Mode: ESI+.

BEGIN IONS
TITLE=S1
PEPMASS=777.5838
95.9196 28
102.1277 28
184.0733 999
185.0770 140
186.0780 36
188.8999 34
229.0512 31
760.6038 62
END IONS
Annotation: A weak lead: PC 34:1;O, C42H82NO9P, [M+H]+. What was isolated is the M+1 isotope of that ion. Confidence 0.69. RT = 6.3 min CE 23.

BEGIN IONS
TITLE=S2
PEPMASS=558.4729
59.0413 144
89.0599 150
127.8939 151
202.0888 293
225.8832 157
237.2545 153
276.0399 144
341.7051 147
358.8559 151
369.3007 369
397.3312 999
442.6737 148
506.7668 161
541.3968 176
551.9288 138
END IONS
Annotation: Tentative composition C32H64NO6+. RT = 6.3 min CE 23.

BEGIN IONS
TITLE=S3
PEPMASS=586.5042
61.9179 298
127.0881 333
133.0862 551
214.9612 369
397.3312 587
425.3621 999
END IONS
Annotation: C34H68NO6+; most likely C34H64O6 as [M+NH4]+. No structure assigned. Confidence 0.75. RT = 6.3 min CE 23.
Peak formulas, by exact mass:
- 397.3312: C24H45O4+
- 425.3621: C26H49O4+

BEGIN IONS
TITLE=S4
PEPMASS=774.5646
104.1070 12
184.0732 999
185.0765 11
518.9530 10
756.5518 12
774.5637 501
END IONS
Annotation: C42H81NO9P+; most likely C42H80NO9P as [M+H]+. No structure assigned. Confidence 0.92. RT = 6.3 min CE 23.
Peak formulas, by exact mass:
- 184.0732: C5H15NO4P+
- 774.5637: precursor

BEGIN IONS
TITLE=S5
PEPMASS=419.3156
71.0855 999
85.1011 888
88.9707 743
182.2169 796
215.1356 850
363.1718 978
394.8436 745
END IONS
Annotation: C26H43O4+; most likely C26H42O4 as [M+H]+. No structure assigned. Some main peaks are unassigned, so the spectrum may be mixed. RT = 6.4 min CE 23.

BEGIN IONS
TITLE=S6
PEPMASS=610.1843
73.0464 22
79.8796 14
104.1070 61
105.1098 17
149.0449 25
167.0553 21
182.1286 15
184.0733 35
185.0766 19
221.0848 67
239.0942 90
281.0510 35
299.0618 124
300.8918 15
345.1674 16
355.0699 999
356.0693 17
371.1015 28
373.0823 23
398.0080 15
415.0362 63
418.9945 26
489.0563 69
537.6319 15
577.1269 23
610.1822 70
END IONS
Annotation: Likely siloxane background ion. Confidence 0.95. RT = 6.4 min CE 23.

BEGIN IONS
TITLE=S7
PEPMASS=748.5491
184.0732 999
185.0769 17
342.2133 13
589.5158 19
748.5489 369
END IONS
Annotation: C40H79NO9P+; most likely C40H78NO9P as [M+H]+. No structure assigned. Class: Glycerophospholipids. Confidence 0.81. RT = 6.4 min CE 23.
Peak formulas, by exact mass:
- 184.0732: C5H15NO4P+
- 748.5489: precursor

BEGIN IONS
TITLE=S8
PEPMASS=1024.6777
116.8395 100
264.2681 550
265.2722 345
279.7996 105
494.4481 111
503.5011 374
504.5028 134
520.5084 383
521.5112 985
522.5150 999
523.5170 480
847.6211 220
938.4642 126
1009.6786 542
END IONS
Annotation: Composition C52H98NO18+; not identified further. Some main peaks are unassigned, so the spectrum may be mixed. RT = 6.4 min CE 23.

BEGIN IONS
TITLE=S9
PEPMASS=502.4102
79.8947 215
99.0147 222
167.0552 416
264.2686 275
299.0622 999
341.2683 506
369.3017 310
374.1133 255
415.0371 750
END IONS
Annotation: Likely siloxane background ion. Confidence 0.95. RT = 6.4 min CE 23.

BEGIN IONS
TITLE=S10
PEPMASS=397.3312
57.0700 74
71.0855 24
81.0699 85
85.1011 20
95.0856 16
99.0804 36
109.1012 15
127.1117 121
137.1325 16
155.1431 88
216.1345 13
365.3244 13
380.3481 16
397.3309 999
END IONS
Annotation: Composition C24H45O4+; not identified further. Class: Fatty Acyls. Confidence 0.99. RT = 6.4 min CE 23.
Candidates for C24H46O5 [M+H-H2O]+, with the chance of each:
- [2-(hydroxymethyl)-2-(octanoyloxymethyl)butyl] decanoate, CCCCCCCCCC(=O)OCC(CC)(CO)COC(=O)CCCCCCC, p=18%
- other, p=82%
Peak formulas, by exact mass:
- 57.0700: C4H9+
- 71.0855: C5H11+
- 81.0699: C6H9+
- 85.1011: C6H13+
- 95.0856: C7H11+
- 99.0804: C6H11O+
- 109.1012: C8H13+
- 127.1117: C8H15O+
- 137.1325: C10H17+
- 155.1431: C10H19O+
- 397.3309: precursor

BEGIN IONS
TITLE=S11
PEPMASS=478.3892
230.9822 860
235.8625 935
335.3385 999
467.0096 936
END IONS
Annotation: Tentative composition C29H52NO4+. A better scan would help confirm this. Some main peaks are unassigned, so the spectrum may be mixed. RT = 6.4 min CE 23.

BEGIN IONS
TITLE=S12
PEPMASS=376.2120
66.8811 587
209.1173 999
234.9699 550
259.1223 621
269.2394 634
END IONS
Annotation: Tentative composition C21H30NO5+. This ion alone may not settle the call. RT = 6.5 min CE 23.

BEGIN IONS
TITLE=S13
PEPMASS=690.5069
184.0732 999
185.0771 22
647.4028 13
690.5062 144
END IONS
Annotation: C37H73NO8P+; most likely C37H72NO8P as [M+H]+. No structure assigned. Class: Glycerophospholipids. Confidence 0.86. RT = 6.5 min CE 23.
Peak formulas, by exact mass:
- 184.0732: C5H15NO4P+
- 690.5062: precursor

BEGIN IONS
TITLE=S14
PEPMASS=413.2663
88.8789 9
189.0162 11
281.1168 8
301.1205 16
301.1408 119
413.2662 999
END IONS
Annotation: [M+Na]+ of C24H38O4; a weak lead is Dioctyl Phthalate, CCCCCCCCOC(=O)c1ccccc1C(=O)OCCCCCCCC or something close to it. Class: Benzene and substituted derivatives. Confidence 0.63. RT = 6.5 min CE 23.
Candidates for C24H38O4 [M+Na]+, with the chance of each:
- Dioctyl Phthalate, CCCCCCCCOC(=O)c1ccccc1C(=O)OCCCCCCCC, p=46%
- Diisooctyl phthalate, CC(C)CCCCCOC(=O)c1ccccc1C(=O)OCCCCCC(C)C, p=25%
- other, p=29%
Peak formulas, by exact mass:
- 189.0162: C8H6NaO4+
- 301.1408: C16H22NaO4+
- 413.2662: precursor

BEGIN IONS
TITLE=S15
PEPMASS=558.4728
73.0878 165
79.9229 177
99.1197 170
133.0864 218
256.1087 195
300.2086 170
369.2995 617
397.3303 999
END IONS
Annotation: Tentative composition C32H64NO6+. RT = 6.5 min CE 23.
Peak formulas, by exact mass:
- 300.2086: C20H28O2+•
- 369.2995: C22H41O4+
- 397.3303: C24H45O4+

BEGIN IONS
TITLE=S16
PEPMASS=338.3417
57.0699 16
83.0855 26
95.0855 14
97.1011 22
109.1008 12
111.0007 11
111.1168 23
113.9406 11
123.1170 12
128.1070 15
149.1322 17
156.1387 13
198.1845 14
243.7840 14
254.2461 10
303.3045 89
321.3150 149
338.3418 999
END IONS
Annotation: A weak lead: FA 22:1 amide, C22H43NO, [M+H]+. Confidence 0.68. RT = 6.6 min CE 23.
Peak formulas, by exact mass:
- 57.0699: C4H9+
- 83.0855: C6H11+
- 95.0855: C7H11+
- 97.1011: C7H13+
- 109.1008: C8H13+
- 111.1168: C8H15+
- 123.1170: C9H15+
- 128.1070: C7H14NO+
- 149.1322: C11H17+
- 156.1387: C9H18NO+
- 198.1845: C12H24NO+
- 303.3045: C22H39+ (H2O + NH3 lost)
- 321.3150: C22H41O+ (NH3 lost)
- 338.3418: precursor

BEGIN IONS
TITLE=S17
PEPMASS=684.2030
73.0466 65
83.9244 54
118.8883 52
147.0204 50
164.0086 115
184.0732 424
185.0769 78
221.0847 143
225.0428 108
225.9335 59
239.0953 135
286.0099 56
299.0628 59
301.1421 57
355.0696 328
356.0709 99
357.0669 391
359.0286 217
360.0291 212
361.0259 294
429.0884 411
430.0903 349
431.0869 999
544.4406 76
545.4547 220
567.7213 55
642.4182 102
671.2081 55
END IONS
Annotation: Likely siloxane background ion. A better scan would help confirm this. Confidence 0.93. RT = 6.6 min CE 23.

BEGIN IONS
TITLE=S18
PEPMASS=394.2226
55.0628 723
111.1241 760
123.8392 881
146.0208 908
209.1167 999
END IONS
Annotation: Tentative composition C21H32NO6+. A better scan would help confirm this. RT = 6.6 min CE 23.

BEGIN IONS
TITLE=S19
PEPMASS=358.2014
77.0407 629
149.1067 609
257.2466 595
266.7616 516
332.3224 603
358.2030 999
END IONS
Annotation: Tentative composition C21H28NO4+. A better scan would help confirm this. RT = 6.6 min CE 23.

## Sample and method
Organism or sample type: Homo sapiens
Acquired on: Thermo Orbitrap Exploris 240
Treatment: mock infection
Strain: HFF-hTERT fibroblasts
Time: 24 hours post infection
Material: cultured fibroblast cells
Sample metadata: chromatography: Reversed phase; Phenomenex Kinetex C18 (100 x 2.1mm,2.6um); infection status: Uninfected
Project: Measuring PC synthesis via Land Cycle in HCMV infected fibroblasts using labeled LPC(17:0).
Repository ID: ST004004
